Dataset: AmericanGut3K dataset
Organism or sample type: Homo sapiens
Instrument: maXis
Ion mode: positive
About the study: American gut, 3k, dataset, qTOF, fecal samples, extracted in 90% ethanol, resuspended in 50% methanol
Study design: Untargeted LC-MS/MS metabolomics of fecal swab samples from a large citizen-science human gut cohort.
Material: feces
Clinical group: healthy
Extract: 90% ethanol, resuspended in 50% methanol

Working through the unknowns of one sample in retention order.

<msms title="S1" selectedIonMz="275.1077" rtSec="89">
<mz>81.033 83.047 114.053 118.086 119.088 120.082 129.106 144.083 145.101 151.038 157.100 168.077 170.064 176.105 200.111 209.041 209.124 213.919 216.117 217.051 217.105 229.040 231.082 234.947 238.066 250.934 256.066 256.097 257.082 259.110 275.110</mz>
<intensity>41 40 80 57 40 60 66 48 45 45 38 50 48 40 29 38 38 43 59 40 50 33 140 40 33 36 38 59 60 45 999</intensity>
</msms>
Low-mass fragments fit 157.100 C12H13+.

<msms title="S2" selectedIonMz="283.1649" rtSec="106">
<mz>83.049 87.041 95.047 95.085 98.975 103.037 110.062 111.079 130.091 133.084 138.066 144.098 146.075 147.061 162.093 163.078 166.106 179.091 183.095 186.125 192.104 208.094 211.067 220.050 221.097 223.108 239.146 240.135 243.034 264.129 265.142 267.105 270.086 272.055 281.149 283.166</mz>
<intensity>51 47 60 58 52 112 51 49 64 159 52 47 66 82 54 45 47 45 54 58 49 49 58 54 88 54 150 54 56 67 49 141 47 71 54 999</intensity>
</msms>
Low-mass fragments fit 95.085 C7H11+, 83.049 C5H7O+.

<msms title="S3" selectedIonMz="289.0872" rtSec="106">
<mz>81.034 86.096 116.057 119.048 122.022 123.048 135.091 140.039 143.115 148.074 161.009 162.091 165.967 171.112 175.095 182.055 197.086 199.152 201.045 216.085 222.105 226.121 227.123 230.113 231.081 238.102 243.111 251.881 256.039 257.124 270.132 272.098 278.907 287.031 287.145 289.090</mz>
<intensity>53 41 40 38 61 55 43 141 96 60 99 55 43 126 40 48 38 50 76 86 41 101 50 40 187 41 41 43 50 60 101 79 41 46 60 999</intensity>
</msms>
Low-mass fragments fit 86.096 C5H12N+, 81.034 C5H5O+. Often a marker: 86.096 (leucine or isoleucine immonium); isomers are possible.

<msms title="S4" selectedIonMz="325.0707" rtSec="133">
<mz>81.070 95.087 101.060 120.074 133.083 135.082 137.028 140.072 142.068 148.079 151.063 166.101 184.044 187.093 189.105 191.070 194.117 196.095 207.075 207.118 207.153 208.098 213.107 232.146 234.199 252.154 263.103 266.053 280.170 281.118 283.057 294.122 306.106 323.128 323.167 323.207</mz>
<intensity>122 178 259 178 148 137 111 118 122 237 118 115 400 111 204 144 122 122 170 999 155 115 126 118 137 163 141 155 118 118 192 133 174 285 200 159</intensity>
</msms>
Low-mass fragments fit 101.060 C5H9O2+, 81.070 C6H9+.

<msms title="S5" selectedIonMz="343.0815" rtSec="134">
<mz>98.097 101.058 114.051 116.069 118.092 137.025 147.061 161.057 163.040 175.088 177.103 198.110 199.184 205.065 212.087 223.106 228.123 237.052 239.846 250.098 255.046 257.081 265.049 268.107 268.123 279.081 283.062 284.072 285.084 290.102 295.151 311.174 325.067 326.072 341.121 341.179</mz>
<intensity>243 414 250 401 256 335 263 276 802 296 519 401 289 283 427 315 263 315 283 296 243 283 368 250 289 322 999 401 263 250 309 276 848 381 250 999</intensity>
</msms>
Losses from the precursor: C3H2O3 to 257.081. Low-mass fragments fit 116.069 C5H10NO2+, 98.097 C6H12N+.

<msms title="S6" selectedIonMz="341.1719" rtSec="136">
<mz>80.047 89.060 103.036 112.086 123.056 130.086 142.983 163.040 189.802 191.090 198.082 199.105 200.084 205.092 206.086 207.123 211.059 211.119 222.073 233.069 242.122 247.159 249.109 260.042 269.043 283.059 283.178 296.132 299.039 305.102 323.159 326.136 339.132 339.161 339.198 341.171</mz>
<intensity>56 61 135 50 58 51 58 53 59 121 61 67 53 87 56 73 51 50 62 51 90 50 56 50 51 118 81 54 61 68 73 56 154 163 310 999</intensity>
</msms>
Losses from the precursor: H2O to 323.159. Low-mass fragments fit 130.086 C6H12NO2+, 112.086 C5H10N3+, 89.060 C4H9O2+. Often a marker: 89.060 (polyethylene glycol unit); isomers are possible.

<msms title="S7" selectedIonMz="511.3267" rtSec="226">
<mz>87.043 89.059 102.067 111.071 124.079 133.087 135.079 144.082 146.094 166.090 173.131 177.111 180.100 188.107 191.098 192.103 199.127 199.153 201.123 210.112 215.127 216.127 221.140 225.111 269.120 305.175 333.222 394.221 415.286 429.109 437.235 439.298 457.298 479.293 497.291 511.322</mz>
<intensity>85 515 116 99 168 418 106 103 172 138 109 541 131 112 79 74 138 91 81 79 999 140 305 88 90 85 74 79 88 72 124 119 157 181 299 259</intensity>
<label>"" "" "" "" "" "" "C9H11O+" "" "" "" "C13H17+" "" "" "" "" "" "" "" "" "" "C11H19O4+" "" "" "C12H17O4+" "" "C18H25O4+" "" "" "" "" "" "" "" "" "" "C28H47O8+ precursor"</label>
</msms>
Best ion formula, uncertain: C28H47O8+. A better scan would help confirm this.

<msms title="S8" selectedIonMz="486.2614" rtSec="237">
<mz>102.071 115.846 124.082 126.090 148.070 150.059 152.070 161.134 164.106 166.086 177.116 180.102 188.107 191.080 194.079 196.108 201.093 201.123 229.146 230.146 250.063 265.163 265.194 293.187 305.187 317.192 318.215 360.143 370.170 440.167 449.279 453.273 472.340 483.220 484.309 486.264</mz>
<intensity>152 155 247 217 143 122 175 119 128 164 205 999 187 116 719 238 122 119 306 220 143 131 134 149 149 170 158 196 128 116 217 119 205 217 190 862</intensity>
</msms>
Low-mass fragments fit 152.070 C8H10NO2+.

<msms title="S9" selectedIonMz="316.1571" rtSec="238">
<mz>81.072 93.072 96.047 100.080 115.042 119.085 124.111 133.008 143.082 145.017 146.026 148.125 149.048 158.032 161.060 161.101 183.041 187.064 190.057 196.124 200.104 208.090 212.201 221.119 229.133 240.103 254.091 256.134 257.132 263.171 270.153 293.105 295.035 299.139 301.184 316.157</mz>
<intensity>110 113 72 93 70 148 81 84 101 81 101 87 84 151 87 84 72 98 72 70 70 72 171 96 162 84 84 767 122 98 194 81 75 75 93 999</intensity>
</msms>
Losses from the precursor: C2H4O2 to 256.134. Low-mass fragments fit 124.111 C8H14N+, 119.085 C9H11+.

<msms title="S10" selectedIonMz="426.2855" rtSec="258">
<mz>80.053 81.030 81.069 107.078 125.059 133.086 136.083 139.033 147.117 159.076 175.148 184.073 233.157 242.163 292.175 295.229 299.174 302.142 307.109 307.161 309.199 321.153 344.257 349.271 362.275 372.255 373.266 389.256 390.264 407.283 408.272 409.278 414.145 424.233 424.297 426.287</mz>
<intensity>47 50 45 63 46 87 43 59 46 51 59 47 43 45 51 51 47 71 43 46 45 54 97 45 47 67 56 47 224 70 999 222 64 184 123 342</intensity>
<label>"" "" "C6H9+" "" "C7H9O2+" "" "" "" "C11H15+" "" "C13H19+" "" "" "" "C13H26NO6+" "" "" "" "" "" "" "" "C22H34NO2+ loss of CH6O4" "C22H37O3+ loss of CH3NO3" "" "" "" "" "C23H36NO4+ loss of 2 H2O" "" "C23H38NO5+ loss of H2O" "" "" "" "" "C23H40NO6+ precursor"</label>
</msms>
Ion C23H40NO6+, likely [M+H]+ of C23H39NO6; structure open.
Structure candidates for C23H39NO6 [M+H]+, most likely first: Prostaglandin E2 serinol amide, CCCCCC(O)C=CC1C(O)CC(=O)C1CC=CCCCC(=O)NC(CO)CO (0.31); none of these (0.69)

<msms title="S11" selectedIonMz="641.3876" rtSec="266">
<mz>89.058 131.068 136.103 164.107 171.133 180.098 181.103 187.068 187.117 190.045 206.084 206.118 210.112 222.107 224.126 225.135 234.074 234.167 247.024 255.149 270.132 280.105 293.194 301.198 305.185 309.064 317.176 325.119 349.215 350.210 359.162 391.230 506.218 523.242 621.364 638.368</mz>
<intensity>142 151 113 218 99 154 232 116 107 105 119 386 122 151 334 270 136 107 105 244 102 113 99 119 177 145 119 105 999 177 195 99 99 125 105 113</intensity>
<label>"" "" "" "C10H14NO+" "" "" "" "" "" "C5H8N3O5+" "C14H10N2+•" "C12H16NO2+" "C11H16NO3+" "C7H16N3O5+" "" "" "C12H12NO4+" "" "" "C16H19N2O+" "C13H20NO5+" "C13H16N2O5+•" "" "" "C17H25N2O3+" "" "C20H21N4+" "" "C24H29O2+" "C23H28NO2+" "" "" "" "" "" ""</label>
</msms>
Ion C35H53N4O7+, likely [M+H]+ of C35H52N4O7; structure open. A better scan would help confirm this.

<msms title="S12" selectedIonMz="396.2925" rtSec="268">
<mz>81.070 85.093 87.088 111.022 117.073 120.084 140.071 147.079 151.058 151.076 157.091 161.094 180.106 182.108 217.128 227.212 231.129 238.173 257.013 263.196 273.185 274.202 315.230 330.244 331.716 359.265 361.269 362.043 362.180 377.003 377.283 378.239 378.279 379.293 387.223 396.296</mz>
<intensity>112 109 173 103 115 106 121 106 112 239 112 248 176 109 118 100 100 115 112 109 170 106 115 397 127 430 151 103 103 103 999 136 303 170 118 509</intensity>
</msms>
Low-mass fragments fit 151.076 C9H11O2+, 140.071 C7H10NO2+, 81.070 C6H9+.

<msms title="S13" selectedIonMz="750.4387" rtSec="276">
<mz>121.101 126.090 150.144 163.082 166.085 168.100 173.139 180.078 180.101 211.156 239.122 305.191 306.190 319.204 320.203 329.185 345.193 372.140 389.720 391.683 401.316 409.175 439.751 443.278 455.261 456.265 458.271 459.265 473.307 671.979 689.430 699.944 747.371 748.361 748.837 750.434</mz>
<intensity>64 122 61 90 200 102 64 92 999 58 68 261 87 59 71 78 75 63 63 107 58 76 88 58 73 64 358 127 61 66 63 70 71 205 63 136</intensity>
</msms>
Low-mass fragments fit 173.139 C7H17N4O+, 121.101 C9H13+.

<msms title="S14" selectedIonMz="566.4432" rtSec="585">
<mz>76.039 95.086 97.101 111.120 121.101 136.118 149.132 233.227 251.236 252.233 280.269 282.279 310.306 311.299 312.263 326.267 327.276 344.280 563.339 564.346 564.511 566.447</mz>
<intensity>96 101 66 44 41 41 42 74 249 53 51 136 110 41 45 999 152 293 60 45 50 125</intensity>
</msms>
Low-mass fragments fit 97.101 C7H13+, 76.039 C2H6NO2+. Formula candidates: C33H60NO6+, score 0.34.
